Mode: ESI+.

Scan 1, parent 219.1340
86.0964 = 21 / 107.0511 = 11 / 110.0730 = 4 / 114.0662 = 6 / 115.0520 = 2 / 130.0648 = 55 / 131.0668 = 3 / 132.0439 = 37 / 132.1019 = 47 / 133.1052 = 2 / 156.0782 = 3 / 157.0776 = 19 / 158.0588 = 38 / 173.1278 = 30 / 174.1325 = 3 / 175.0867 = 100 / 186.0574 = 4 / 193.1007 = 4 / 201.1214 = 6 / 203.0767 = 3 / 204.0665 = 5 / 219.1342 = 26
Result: The ion is C9H19N2O4+. It comes off at 0.5 min.

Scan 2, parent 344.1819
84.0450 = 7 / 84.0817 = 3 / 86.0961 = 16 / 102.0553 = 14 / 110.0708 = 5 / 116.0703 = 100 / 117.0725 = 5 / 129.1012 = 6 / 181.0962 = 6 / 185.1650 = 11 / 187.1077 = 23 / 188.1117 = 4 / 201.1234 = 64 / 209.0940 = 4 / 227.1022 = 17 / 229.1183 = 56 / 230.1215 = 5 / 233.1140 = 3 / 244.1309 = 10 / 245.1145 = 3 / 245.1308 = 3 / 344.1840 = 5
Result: Tentatively Val-Glu-Pro, CC(C)C(N)C(=O)NC(CCC(=O)O)C(=O)N1CCCC1C(=O)O or a related isomer (C15H25N3O6, [M+H]+). Likely class: Carboxylic acids and derivatives. Confidence 0.62. It comes off at 0.5 min.
Peak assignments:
  344.1840 = precursor
  229.1183 = C10H17N2O4+
  227.1022 = C10H15N2O4+
  201.1234 = C9H17N2O3+
  187.1077 = C8H15N2O3+
  185.1650 = C10H21N2O+
  181.0962 = C9H13N2O2+
  116.0703 = C5H10NO2+
  110.0708 = C5H8N3+
  102.0553 = C4H8NO2+
  86.0961 = C5H12N+
  84.0450 = C4H6NO+
Structure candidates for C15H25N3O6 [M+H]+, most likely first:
  Val-Glu-Pro, CC(C)C(N)C(=O)NC(CCC(=O)O)C(=O)N1CCCC1C(=O)O (0.62)
  Glu-Val-Pro, CC(C)C(NC(=O)C(N)CCC(=O)O)C(=O)N1CCCC1C(=O)O (0.07)
  none of these (0.31)

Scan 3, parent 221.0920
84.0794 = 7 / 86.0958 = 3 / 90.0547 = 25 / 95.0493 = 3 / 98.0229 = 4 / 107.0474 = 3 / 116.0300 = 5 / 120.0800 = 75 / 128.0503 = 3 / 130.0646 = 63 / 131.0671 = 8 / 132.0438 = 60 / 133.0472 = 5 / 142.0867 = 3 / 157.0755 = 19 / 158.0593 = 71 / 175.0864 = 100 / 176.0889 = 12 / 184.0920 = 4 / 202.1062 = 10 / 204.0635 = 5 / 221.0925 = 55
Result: Tentatively Oxindolylalanine, NC(CC1C(=O)Nc2ccccc21)C(=O)O (C11H12N2O3, [M+H]+). Confidence 0.52. It comes off at 0.6 min.
Peak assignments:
  221.0925 = precursor
  204.0635 = C11H10NO3+ (NH3 lost)
  175.0864 = C10H11N2O+ (CH2O2 lost)
  158.0593 = C10H8NO+ (CH5NO2 lost)
  157.0755 = C10H9N2+ (CH2O2 + H2O lost)
  132.0438 = C8H6NO+ (C3H7NO2 lost)
  130.0646 = C9H8N+ (C2H5NO3 lost)
  90.0547 = C3H8NO2+
  84.0794 = C5H10N+
Structure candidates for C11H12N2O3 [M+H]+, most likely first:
  Oxindolylalanine, NC(CC1C(=O)Nc2ccccc21)C(=O)O (0.52)
  2-(3-amino-2-oxo-3,4-dihydro-1H-quinolin-4-yl)acetic acid, NC1C(=O)Nc2ccccc2C1CC(=O)O (0.04)
  none of these (0.44)

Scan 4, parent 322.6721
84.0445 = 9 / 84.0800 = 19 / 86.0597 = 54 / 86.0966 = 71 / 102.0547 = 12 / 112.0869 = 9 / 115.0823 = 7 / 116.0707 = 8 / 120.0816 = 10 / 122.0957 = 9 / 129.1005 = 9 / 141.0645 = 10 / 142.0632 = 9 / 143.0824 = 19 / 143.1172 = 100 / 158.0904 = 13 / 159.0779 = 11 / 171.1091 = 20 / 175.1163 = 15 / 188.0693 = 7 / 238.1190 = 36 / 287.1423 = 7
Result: Fragments with one fitting formula: 122.0957 C8H12N+, 116.0707 C5H10NO2+, 102.0547 C4H8NO2+, 86.0966 C5H12N+, 86.0597 C4H8NO+, 84.0800 C5H10N+, 84.0445 C4H6NO+. Commonly read as 86.0966 (leucine or isoleucine immonium), 84.0800 (lysine or pipecolate immonium), though other structures fit. No confident formula. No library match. It comes off at 0.6 min.

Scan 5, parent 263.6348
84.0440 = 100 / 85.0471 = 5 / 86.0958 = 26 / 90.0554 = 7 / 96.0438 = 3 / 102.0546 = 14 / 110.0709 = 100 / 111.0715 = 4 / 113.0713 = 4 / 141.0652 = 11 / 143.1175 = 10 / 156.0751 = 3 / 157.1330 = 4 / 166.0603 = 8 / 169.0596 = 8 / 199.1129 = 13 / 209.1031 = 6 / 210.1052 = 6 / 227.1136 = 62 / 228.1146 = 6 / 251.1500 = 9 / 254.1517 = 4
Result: No confident formula. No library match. It comes off at 0.7 min.

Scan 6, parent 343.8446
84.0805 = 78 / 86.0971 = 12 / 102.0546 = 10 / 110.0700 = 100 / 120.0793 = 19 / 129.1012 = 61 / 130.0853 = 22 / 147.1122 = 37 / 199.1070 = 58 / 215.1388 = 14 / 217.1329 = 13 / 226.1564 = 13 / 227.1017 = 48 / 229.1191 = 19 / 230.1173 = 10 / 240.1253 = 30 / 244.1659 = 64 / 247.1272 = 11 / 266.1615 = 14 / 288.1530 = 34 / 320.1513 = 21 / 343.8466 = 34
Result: Fragments with one fitting formula: 102.0546 C4H8NO2+, 86.0971 C5H12N+, 84.0805 C5H10N+. Commonly read as 84.0805 (lysine or pipecolate immonium), though other structures fit. No confident formula. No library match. It comes off at 0.7 min.

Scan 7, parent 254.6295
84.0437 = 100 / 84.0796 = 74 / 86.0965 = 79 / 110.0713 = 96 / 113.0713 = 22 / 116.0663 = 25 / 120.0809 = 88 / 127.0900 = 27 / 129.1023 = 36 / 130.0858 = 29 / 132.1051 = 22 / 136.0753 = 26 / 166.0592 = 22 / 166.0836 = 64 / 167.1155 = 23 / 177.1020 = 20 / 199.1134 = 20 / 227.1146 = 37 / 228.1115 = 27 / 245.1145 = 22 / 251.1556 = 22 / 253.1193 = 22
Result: No confident formula. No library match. It comes off at 0.7 min.

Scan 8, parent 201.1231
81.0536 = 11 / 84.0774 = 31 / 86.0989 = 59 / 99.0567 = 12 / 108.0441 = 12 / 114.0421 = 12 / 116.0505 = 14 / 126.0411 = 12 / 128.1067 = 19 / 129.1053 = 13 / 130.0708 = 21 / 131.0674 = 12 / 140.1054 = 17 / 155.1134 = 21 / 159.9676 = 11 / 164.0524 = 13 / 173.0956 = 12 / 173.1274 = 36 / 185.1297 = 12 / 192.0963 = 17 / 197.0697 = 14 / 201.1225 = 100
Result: Ion C9H17N2O3+, likely [M+H]+ of C9H16N2O3; structure open. It comes off at 0.7 min.

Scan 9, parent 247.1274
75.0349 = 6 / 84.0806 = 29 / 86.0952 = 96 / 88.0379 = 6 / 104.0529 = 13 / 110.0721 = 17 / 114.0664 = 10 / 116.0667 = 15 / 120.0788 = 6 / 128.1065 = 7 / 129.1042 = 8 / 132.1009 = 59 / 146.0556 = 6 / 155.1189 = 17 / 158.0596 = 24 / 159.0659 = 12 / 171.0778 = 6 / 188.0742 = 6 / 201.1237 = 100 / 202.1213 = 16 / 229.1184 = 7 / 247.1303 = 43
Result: Ion C10H19N2O5+, likely [M+H]+ of C10H18N2O5; structure open. Likely class: Carboxylic acids and derivatives. Confidence 0.82. It comes off at 0.7 min.
Peak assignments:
  247.1303 = precursor
  229.1184 = C10H17N2O4+ (H2O lost)
  201.1237 = C9H17N2O3+ (CH2O2 lost)
  158.0596 = C10H8NO+ (H11NO4 lost)
  132.1009 = C6H14NO2+
  128.1065 = C7H14NO+
  88.0379 = C3H6NO2+
  86.0952 = C5H12N+
  84.0806 = C5H10N+
Structure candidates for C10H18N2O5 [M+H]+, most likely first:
  Asp-Ile, CCC(C)C(NC(=O)C(N)CC(=O)O)C(=O)O (0.07)
  beta-Aspartylleucine, CC(C)CC(NC(=O)CC(N)C(=O)O)C(=O)O (0.04)
  none of these (0.89)

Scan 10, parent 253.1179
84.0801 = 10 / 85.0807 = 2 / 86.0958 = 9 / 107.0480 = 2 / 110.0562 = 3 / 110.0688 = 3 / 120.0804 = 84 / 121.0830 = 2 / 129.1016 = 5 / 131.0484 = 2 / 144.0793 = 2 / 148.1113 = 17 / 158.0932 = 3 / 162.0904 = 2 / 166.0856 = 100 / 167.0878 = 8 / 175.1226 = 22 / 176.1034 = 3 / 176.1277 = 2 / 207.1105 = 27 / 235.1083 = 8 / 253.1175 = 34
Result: Tentatively Ser-phe, NC(CO)C(=O)NC(Cc1ccccc1)C(=O)O or a related isomer (C12H16N2O4, [M+H]+). Likely class: Carboxylic acids and derivatives. Confidence 0.63. It comes off at 0.7 min.
Peak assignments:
  253.1175 = precursor
  235.1083 = C12H15N2O3+ (H2O lost)
  207.1105 = C11H15N2O2+ (CH2O2 lost)
  175.1226 = C11H15N2+ (CH2O4 lost)
  166.0856 = C9H12NO2+ (C3H5NO2 lost)
  148.1113 = C10H14N+
  86.0958 = C5H12N+
  84.0801 = C5H10N+
Structure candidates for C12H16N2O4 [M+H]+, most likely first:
  Ser-phe, NC(CO)C(=O)NC(Cc1ccccc1)C(=O)O (0.63)
  none of these (0.37)

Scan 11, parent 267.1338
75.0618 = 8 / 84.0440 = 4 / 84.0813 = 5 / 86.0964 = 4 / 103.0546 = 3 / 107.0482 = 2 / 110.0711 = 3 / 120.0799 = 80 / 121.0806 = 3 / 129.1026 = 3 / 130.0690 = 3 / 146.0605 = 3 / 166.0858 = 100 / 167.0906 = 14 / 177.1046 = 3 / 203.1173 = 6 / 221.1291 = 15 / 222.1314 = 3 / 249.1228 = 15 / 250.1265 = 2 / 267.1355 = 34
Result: Likely H-Thr-Phe-OH, CC(O)C(N)C(=O)NC(Cc1ccccc1)C(=O)O or a close isomer (C13H18N2O4, [M+H]+). Likely class: Carboxylic acids and derivatives. Confidence 0.83. It comes off at 0.8 min.
Peak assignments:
  267.1355 = precursor
  249.1228 = C13H17N2O3+ (H2O lost)
  221.1291 = C12H17N2O2+ (CH2O2 lost)
  203.1173 = C12H15N2O+ (CH2O2 + H2O lost)
  166.0858 = C9H12NO2+
  86.0964 = C5H12N+
  84.0813 = C5H10N+
  84.0440 = C4H6NO+
Structure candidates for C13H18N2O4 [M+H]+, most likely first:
  H-Thr-Phe-OH, CC(O)C(N)C(=O)NC(Cc1ccccc1)C(=O)O (0.83)
  none of these (0.17)

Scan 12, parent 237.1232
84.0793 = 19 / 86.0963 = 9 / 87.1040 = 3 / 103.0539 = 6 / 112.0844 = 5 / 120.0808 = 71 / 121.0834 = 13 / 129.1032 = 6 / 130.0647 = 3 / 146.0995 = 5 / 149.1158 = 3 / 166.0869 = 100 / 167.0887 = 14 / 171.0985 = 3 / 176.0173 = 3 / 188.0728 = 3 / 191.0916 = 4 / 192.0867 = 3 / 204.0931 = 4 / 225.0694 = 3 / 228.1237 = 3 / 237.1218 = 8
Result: The ion is C12H17N2O3+. This scan alone may not settle the call. It comes off at 0.8 min.

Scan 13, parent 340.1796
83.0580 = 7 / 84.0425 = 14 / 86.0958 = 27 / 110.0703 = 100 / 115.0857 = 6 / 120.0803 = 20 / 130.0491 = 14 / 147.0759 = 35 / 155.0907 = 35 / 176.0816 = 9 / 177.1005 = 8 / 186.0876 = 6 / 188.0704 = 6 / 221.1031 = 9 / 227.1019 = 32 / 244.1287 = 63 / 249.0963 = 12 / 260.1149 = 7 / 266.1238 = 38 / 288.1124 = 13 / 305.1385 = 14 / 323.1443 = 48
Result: Ion formula probably C18H22N5O2+. This scan alone may not settle the call. Some main peaks are unassigned, so the spectrum may be mixed. It comes off at 0.8 min.

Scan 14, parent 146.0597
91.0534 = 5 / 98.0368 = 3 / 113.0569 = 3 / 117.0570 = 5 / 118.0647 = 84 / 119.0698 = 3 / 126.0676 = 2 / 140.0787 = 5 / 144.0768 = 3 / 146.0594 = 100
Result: The ion is C9H8NO+. This scan alone may not settle the call. Confidence 0.98. It comes off at 0.8 min.
Peak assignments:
  146.0594 = precursor
  118.0647 = C8H8N+ (CO lost)
  91.0534 = C7H7+ (C2HNO lost)

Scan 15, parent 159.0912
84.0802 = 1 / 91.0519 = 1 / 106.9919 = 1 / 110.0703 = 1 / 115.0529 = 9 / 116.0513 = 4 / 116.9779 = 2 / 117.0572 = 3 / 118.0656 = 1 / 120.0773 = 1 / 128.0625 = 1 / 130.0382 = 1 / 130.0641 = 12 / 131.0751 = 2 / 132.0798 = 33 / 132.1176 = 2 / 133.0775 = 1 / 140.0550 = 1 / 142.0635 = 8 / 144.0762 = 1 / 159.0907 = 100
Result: Ion C10H11N2+, likely [M+H]+ of C10H10N2; structure open. Likely class: Indoles and derivatives. Confidence 0.89. It comes off at 0.8 min.
Peak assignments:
  159.0907 = precursor
  142.0635 = C10H8N+ (NH3 lost)
  132.0798 = C9H10N+ (HCN lost)
  130.0641 = C9H8N+ (CH3N lost)
  115.0529 = C9H7+ (CH4N2 lost)
Structure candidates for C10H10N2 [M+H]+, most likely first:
  1,2,3,4-tetrahydropyrrolo[2,3-b]indole, c1ccc2c3c([nH]c2c1)NCC3 (0.39)
  3-(aziridin-2-yl)-1H-indole, c1ccc2c(C3CN3)c[nH]c2c1 (0.10)
  2-(1H-indol-3-yl)ethanimine, N=CCc1c[nH]c2ccccc12 (0.06)
  none of these (0.45)

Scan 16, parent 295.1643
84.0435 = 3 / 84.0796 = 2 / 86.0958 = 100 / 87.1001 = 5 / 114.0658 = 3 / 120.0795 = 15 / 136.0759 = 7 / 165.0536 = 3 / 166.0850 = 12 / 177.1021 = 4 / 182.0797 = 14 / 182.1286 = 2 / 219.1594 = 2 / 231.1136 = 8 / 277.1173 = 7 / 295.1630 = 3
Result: Tentatively H-Leu-Tyr-OH, CC(C)CC(N)C(=O)NC(Cc1ccc(O)cc1)C(=O)O or a related isomer (C15H22N2O4, [M+H]+). Likely class: Carboxylic acids and derivatives. Confidence 0.55. It comes off at 0.9 min.
Peak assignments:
  231.1136 = C13H15N2O2+ (C2H8O2 lost)
  182.0797 = C9H12NO3+
  177.1021 = C10H13N2O+
  166.0850 = C9H12NO2+
  136.0759 = C8H10NO+
  86.0958 = C5H12N+
Structure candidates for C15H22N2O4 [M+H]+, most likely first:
  H-Leu-Tyr-OH, CC(C)CC(N)C(=O)NC(Cc1ccc(O)cc1)C(=O)O (0.55)
  Ile-Tyr, CCC(C)C(N)C(=O)NC(Cc1ccc(O)cc1)C(=O)O (0.11)
  none of these (0.34)

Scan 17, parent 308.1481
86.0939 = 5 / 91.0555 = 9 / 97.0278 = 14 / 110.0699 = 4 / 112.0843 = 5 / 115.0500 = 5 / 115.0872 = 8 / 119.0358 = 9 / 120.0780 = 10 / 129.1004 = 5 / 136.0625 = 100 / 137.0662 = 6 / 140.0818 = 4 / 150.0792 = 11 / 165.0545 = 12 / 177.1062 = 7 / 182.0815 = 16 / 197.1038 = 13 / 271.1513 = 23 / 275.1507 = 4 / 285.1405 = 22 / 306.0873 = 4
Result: The ion is C16H22NO5+. This scan alone may not settle the call. Some main peaks are unassigned, so the spectrum may be mixed. It comes off at 0.9 min.

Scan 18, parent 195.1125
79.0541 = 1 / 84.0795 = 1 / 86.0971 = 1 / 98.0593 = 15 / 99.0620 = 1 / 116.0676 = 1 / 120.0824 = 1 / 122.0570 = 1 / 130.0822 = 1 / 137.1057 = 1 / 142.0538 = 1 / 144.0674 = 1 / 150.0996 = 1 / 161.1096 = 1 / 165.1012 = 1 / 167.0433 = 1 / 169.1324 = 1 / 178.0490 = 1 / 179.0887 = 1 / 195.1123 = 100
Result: The ion is C10H15N2O2+. This scan alone may not settle the call. Confidence 0.97. It comes off at 0.9 min.
Peak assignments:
  195.1123 = precursor
  165.1012 = C9H13N2O+ (CH2O lost)
  98.0593 = C5H8NO+ (C5H7NO lost)
  86.0971 = C5H12N+
  84.0795 = C5H10N+

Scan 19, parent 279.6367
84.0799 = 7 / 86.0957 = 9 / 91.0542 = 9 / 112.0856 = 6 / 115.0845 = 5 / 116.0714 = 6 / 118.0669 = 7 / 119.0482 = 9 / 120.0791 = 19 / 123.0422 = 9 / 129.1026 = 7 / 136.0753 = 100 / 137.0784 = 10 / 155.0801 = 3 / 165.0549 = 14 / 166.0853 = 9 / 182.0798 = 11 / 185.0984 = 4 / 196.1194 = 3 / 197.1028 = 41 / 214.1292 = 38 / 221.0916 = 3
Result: No confident formula. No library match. It comes off at 0.9 min.

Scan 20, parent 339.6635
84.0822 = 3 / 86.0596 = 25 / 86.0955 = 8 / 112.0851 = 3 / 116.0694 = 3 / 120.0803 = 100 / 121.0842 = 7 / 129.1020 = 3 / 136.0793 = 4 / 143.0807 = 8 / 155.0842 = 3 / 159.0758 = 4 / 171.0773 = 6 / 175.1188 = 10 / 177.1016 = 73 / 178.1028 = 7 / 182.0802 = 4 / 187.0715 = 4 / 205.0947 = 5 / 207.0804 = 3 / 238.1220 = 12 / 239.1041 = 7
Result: Fragments with one fitting formula: 86.0955 C5H12N+, 86.0596 C4H8NO+. No confident formula. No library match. It comes off at 0.9 min.

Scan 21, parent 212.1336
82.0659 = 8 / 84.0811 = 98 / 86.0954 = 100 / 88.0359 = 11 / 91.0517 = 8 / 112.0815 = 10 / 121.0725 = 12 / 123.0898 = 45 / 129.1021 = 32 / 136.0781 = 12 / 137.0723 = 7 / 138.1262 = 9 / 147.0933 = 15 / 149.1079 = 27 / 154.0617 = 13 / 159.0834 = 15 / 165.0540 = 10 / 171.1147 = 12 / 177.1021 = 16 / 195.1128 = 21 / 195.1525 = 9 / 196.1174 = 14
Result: No confident formula. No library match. It comes off at 1.0 min.

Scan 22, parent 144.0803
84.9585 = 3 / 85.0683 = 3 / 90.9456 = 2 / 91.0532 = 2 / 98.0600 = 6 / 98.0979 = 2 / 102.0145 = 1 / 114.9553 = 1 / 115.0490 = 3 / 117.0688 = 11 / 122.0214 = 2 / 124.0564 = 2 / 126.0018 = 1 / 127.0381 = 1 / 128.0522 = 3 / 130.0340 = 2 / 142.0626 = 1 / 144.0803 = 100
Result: Ion formula probably C10H10N+. May be an in-source fragment. It comes off at 1.0 min.

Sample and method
Organism listed for the study: Homo sapiens
Acquired on: maXis
Preparation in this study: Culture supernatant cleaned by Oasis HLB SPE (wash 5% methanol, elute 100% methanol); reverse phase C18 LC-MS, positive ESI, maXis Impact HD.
Extract: SPE, 100% methanol elution
Material: culture supernatant
Strain: Streptococcus sp. AC15
Medium: reinforced clostridial medium
Method: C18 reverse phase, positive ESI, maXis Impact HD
Setting: aerobic
Dataset: HMP cultures full set
MassIVE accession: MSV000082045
